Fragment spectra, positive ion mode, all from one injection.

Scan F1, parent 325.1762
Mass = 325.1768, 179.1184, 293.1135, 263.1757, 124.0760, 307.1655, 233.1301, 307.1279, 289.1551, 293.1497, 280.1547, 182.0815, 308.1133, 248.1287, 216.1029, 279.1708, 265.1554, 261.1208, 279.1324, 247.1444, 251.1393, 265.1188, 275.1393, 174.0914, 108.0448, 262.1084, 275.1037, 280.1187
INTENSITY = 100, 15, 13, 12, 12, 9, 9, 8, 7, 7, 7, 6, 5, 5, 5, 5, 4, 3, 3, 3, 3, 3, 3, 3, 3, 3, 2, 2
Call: C16H25N2O5+; most likely C16H24N2O5 as [M+H]+. No structure assigned. Confidence 0.83. Eluted at 213 s.
Peak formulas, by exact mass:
108.0448: C6H6NO+
124.0760: C7H10NO+
174.0914: C11H12NO+
179.1184: C10H15N2O+
182.0815: C9H12NO3+
216.1029: C13H14NO2+
247.1444: C14H19N2O2+ loss of C2H6O3
248.1287: C14H18NO3+ loss of C2H7NO2
251.1393: C13H19N2O3+ loss of C3H6O2
262.1084: C14H16NO4+ loss of C2H9NO
263.1757: C15H23N2O2+ loss of CH2O3
265.1188: C13H17N2O4+ loss of C3H8O
265.1554: C14H21N2O3+ loss of C2H4O2
275.1393: C15H19N2O3+ loss of CH6O2
279.1708: C15H23N2O3+ loss of CH2O2
280.1187: C14H18NO5+ loss of C2H7N
280.1547: C15H22NO4+ loss of CH3NO
289.1551: C16H21N2O3+ loss of 2 H2O
293.1497: C15H21N2O4+ loss of CH4O
307.1655: C16H23N2O4+ loss of H2O
325.1768: C16H25N2O5+ (precursor)

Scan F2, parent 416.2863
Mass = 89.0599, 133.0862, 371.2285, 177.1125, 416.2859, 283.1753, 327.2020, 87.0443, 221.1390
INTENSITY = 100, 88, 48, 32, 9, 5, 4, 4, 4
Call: C18H42NO9+; most likely C18H38O9 as [M+NH4]+. No structure assigned. Class: Organooxygen compounds. Confidence 0.84. Eluted at 213 s.
Structure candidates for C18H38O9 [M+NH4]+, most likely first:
3,6,9,12,15,18,21,24-octaoxahexacosan-1-ol, CCOCCOCCOCCOCCOCCOCCOCCOCCO (0.41)
not listed (0.59)
Peak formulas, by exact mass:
87.0443: C4H7O2+
89.0599: C4H9O2+
133.0862: C6H13O3+
177.1125: C8H17O4+
221.1390: C10H21O5+
283.1753: C12H27O7+
327.2020: C14H31O8+ loss of C4H11NO
371.2285: C16H35O9+ loss of C2H7N
416.2859: C18H42NO9+ (precursor)

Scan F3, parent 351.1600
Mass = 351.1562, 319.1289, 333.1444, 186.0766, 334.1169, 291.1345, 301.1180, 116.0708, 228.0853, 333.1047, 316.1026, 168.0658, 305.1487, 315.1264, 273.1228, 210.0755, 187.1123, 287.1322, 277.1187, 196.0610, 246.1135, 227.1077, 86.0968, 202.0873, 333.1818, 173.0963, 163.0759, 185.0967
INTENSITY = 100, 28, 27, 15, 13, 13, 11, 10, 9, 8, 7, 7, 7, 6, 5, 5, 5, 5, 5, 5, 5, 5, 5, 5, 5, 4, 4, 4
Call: By mass alone: 116.0708 C5H10NO2+, 86.0968 C5H12N+. Eluted at 214 s.

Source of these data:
Source given for the study: environmental samples
Mass spectrometer: Q Exactive
Preparation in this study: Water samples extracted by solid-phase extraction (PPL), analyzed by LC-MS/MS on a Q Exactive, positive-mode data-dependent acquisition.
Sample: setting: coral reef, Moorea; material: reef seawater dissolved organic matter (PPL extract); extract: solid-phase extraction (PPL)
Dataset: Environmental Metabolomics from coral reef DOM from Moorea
